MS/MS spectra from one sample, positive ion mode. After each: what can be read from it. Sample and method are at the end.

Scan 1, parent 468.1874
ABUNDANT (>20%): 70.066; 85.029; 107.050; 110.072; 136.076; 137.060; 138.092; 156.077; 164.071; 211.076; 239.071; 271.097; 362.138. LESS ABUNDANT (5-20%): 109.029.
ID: Best ion formula, uncertain: C22H30NO10+. Eluted at 503 s.
Fragment ions: 85.029 = C4H5O2+ | 107.050 = C7H7O+ | 109.029 = C6H5O2+ | 137.060 = C8H9O2+ | 164.071 = C9H10NO2+ | 211.076 = C14H11O2+ | 239.071 = C15H11O3+ | 271.097 = C16H15O4+ | 362.138 = C19H22O7+•

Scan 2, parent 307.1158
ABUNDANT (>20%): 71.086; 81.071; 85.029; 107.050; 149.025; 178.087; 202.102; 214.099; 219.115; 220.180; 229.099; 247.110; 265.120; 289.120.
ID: By mass alone: 107.050 C7H7O+, 85.029 C4H5O2+, 81.071 C6H9+, 71.086 C5H11+. Formula: undetermined. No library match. Eluted at 500 s.

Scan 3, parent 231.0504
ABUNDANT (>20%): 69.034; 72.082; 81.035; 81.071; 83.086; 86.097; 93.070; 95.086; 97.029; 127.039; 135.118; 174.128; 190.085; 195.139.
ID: By mass alone: 127.039 C6H7O3+, 97.029 C5H5O2+, 69.034 C4H5O+. Formula: undetermined. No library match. Eluted at 499 s.

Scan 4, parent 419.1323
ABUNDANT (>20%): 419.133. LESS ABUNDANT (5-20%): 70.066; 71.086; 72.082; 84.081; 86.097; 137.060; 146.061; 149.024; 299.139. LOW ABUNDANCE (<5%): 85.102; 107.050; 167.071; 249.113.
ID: By mass alone: 149.024 C8H5O3+, 146.061 C9H8NO+, 107.050 C7H7O+, 86.097 C5H12N+, 85.102 C6H13+, 84.081 C5H10N+, 72.082 C4H10N+, 71.086 C5H11+. Formula: undetermined. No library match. Eluted at 499 s.

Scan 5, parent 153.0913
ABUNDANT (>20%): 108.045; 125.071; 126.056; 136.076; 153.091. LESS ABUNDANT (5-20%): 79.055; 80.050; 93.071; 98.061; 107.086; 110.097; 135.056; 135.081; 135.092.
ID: Likely formula C9H12O2 ([M+H]+, ion C9H13O2+). Some main peaks are unassigned, so the spectrum may be mixed. Eluted at 500 s.

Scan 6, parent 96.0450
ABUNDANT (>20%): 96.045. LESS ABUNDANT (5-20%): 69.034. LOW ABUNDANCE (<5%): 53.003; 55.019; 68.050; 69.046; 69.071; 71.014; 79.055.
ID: Losses from the precursor: HCN to 69.034, CO to 68.050. By mass alone: 69.034 C4H5O+. Formula: undetermined. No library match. Eluted at 504 s.

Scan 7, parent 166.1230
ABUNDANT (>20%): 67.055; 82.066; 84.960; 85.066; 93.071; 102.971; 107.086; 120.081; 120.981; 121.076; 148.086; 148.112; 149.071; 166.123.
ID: Ion formula C10H16NO+; adduct and structure open. Eluted at 498 s.

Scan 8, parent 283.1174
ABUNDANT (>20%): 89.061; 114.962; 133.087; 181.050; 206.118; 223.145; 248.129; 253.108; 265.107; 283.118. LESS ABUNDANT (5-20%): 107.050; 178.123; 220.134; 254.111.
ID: Losses from the precursor: H2O to 265.107, CH2O to 253.108. By mass alone: 133.087 C6H13O3+, 107.050 C7H7O+, 89.061 C4H9O2+. Formula: undetermined. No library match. Eluted at 503 s.

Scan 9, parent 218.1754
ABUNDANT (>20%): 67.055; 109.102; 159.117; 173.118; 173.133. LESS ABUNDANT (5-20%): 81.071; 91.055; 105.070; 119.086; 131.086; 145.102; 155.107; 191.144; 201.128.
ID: Ion formula C11H24NO3+; adduct and structure open. A better scan would help confirm this. Eluted at 498 s.
Fragment ions: 67.055 = C5H7+ | 81.071 = C6H9+ | 91.055 = C7H7+ | 105.070 = C8H9+ | 109.102 = C8H13+ | 119.086 = C9H11+ loss of C2H13NO3 | 155.107 = C9H15O2+ loss of C2H9NO | 173.118 = C9H17O3+ loss of C2H7N

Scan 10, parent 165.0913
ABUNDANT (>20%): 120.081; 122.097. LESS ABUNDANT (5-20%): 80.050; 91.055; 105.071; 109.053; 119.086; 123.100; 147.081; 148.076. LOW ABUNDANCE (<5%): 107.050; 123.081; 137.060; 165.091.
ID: By mass alone: 147.081 C10H11O+, 120.081 C8H10N+, 119.086 C9H11+, 105.071 C8H9+, 91.055 C7H7+. Formula: undetermined. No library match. Eluted at 503 s.

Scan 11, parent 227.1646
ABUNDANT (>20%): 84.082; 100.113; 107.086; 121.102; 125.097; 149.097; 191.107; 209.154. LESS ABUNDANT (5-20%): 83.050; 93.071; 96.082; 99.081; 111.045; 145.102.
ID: Losses from the precursor: H2O to 209.154. By mass alone: 125.097 C8H13O+, 121.102 C9H13+, 111.045 C6H7O2+, 107.086 C8H11+, 99.081 C6H11O+, 93.071 C7H9+, 83.050 C5H7O+. Formula: undetermined. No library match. Eluted at 499 s.

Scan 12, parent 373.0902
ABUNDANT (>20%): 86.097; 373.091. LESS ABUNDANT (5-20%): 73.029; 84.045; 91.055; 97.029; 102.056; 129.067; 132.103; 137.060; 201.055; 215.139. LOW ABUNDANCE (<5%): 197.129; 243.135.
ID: By mass alone: 132.103 C6H14NO2+, 129.067 C5H9N2O2+, 102.056 C4H8NO2+, 97.029 C5H5O2+, 91.055 C7H7+, 86.097 C5H12N+, 84.045 C4H6NO+, 73.029 C3H5O2+. Formula: undetermined. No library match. Eluted at 496 s.

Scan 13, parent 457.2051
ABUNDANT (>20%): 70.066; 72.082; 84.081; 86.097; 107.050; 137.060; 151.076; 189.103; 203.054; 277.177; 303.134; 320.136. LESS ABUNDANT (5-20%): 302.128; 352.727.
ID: By mass alone: 107.050 C7H7O+, 86.097 C5H12N+, 84.081 C5H10N+, 72.082 C4H10N+, 70.066 C4H8N+. Formula: undetermined. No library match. Eluted at 497 s.

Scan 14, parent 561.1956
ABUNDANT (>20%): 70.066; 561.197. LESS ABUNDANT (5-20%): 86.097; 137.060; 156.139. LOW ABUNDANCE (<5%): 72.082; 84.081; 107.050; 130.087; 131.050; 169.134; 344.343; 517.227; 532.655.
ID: By mass alone: 156.139 C9H18NO+, 130.087 C6H12NO2+, 107.050 C7H7O+, 86.097 C5H12N+, 84.081 C5H10N+, 72.082 C4H10N+, 70.066 C4H8N+. Formula: undetermined. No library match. Eluted at 503 s.

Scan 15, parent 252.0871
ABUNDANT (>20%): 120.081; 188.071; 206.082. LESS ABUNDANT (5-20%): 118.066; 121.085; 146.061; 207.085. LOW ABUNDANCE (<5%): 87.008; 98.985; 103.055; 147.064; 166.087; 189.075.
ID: Likely n-carboxyacetyl-d-phenylalanine, O=C(O)CC(=O)NC(Cc1ccccc1)C(=O)O (C12H13NO5, [M+H]+). Eluted at 501 s.
Structure candidates for C12H13NO5 [M+H]+, most likely first: n-carboxyacetyl-d-phenylalanine, O=C(O)CC(=O)NC(Cc1ccccc1)C(=O)O, p=74% | none of these, p=26%
Fragment ions: 118.066 = C8H8N+ | 120.081 = C8H10N+ phenylalanine immonium | 146.061 = C9H8NO+ | 188.071 = C11H10NO2+ loss of CH2O2 + H2O | 206.082 = C11H12NO3+ loss of CH2O2

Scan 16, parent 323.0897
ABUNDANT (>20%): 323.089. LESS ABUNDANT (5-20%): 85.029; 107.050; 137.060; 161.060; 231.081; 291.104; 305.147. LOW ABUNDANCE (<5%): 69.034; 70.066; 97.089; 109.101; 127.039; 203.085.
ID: By mass alone: 127.039 C6H7O3+, 109.101 C8H13+, 107.050 C7H7O+, 85.029 C4H5O2+, 70.066 C4H8N+, 69.034 C4H5O+. Formula: undetermined. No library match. Eluted at 495 s.

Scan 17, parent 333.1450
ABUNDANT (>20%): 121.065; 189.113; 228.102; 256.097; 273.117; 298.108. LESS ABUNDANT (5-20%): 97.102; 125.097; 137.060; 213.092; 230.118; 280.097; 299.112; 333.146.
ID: Best ion formula, uncertain: C17H21N2O5+. A better scan would help confirm this. Eluted at 498 s.
Fragment ions: 97.102 = C7H13+ | 121.065 = C8H9O+ | 125.097 = C8H13O+ | 137.060 = C8H9O2+ | 189.113 = C9H17O4+ | 213.092 = C14H13O2+ | 228.102 = C14H14NO2+ | 230.118 = C14H16NO2+ | 256.097 = C15H14NO3+ loss of C2H7NO2 | 333.146 = precursor

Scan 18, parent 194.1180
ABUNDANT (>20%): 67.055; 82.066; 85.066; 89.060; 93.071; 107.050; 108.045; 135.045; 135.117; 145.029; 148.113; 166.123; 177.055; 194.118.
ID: Likely formula C11H15NO2 ([M+H]+, ion C11H16NO2+). Eluted at 498 s.
Fragment ions: 67.055 = C5H7+ | 82.066 = C5H8N+ | 85.066 = C5H9O+ | 93.071 = C7H9+ | 107.050 = C7H7O+ loss of C4H9NO | 108.045 = C6H6NO+ loss of C5H10O | 135.045 = C8H7O2+ loss of C3H9N | 135.117 = C10H15+ loss of CHNO2 | 148.113 = C10H14N+ loss of CH2O2 | 166.123 = C10H16NO+ loss of CO | 194.118 = precursor

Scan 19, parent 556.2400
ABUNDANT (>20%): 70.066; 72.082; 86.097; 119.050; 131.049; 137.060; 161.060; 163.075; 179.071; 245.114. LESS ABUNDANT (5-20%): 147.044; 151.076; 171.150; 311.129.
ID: Ion formula C26H38NO12+; adduct and structure open. Eluted at 497 s.
Fragment ions: 119.050 = C8H7O+ | 131.049 = C9H7O+ | 137.060 = C8H9O2+ | 147.044 = C9H7O2+ | 151.076 = C9H11O2+ | 161.060 = C10H9O2+ | 163.075 = C10H11O2+ | 179.071 = C10H11O3+

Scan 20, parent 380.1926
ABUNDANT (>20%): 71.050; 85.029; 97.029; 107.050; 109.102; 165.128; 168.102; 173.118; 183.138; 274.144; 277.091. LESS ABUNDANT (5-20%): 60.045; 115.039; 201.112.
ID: By mass alone: 173.118 C9H17O3+, 165.128 C11H17O+, 115.039 C5H7O3+, 109.102 C8H13+, 107.050 C7H7O+, 97.029 C5H5O2+, 85.029 C4H5O2+. Formula: undetermined. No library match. Eluted at 496 s.

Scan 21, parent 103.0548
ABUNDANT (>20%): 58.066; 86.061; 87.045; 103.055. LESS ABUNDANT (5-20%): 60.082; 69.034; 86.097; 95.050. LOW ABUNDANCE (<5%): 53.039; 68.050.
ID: Ion formula C8H7+; adduct and structure open. Possibly formed in the source. Some main peaks are unassigned, so the spectrum may be mixed. Eluted at 502 s.

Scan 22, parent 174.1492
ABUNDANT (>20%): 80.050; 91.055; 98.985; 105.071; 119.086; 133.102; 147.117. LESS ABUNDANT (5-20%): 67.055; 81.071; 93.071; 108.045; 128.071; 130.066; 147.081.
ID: Likely formula C9H19NO2 ([M+H]+, ion C9H20NO2+). Some main peaks are unassigned, so the spectrum may be mixed. Eluted at 501 s.

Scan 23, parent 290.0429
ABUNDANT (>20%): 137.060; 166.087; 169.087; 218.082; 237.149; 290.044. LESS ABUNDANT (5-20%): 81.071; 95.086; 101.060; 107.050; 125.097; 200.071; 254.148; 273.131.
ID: [M+K]+ of C12H13NO5; best candidate, uncertain: n-carboxyacetyl-d-phenylalanine, O=C(O)CC(=O)NC(Cc1ccccc1)C(=O)O. Another ion of the same compound would help confirm this. Eluted at 502 s.
Fragment ions: 81.071 = C6H9+ | 95.086 = C7H11+ | 101.060 = C5H9O2+ | 107.050 = C7H7O+ | 137.060 = C8H9O2+ | 166.087 = C9H12NO2+ | 169.087 = C9H13O3+ | 200.071 = C12H10NO2+ loss of H3KO3 | 290.044 = precursor

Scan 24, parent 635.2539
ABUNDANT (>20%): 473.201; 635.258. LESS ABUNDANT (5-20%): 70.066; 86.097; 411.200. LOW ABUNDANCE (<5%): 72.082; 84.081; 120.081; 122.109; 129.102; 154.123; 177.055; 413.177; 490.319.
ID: By mass alone: 120.081 C8H10N+, 86.097 C5H12N+, 84.081 C5H10N+, 72.082 C4H10N+, 70.066 C4H8N+. Formula: undetermined. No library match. Eluted at 501 s.

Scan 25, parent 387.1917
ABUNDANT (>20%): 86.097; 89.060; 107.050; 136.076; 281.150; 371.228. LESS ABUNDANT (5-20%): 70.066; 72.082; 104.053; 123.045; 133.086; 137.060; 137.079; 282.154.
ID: By mass alone: 136.076 C8H10NO+, 133.086 C6H13O3+, 123.045 C7H7O2+, 107.050 C7H7O+, 89.060 C4H9O2+, 86.097 C5H12N+, 72.082 C4H10N+, 70.066 C4H8N+. Formula: undetermined. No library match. Eluted at 500 s.

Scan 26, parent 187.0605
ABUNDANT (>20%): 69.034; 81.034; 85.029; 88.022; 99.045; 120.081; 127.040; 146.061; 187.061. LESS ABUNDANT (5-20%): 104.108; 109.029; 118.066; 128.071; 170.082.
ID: Losses from the precursor: C2H4O2 to 127.040. By mass alone: 127.040 C6H7O3+, 120.081 C8H10N+, 118.066 C8H8N+, 109.029 C6H5O2+, 99.045 C5H7O2+, 85.029 C4H5O2+, 81.034 C5H5O+, 69.034 C4H5O+. Formula: undetermined. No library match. Eluted at 499 s.

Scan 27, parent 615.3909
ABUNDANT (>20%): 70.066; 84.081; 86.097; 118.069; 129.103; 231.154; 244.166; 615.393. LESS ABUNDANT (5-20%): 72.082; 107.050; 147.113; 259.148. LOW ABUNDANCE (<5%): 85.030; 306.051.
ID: By mass alone: 147.113 C6H15N2O2+, 129.103 C6H13N2O+, 107.050 C7H7O+, 86.097 C5H12N+, 84.081 C5H10N+, 72.082 C4H10N+. Formula: undetermined. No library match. Eluted at 497 s.

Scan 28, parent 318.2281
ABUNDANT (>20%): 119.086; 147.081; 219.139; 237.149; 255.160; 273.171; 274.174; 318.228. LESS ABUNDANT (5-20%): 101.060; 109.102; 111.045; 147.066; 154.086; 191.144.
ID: Losses from the precursor: C2H7N to 273.171. By mass alone: 111.045 C6H7O2+, 109.102 C8H13+, 101.060 C5H9O2+. Formula: undetermined. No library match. Eluted at 500 s.

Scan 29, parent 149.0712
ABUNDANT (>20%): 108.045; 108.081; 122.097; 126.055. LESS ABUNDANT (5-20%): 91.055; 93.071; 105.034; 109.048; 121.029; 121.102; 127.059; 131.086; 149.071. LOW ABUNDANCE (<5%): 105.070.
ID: Best ion formula, uncertain: C8H9N2O+. Possibly formed in the source. Some main peaks are unassigned, so the spectrum may be mixed. Eluted at 498 s.

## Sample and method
Organism: Cyrtopodium glutiniferum
Instrument: Q Exactive Plus
Preparation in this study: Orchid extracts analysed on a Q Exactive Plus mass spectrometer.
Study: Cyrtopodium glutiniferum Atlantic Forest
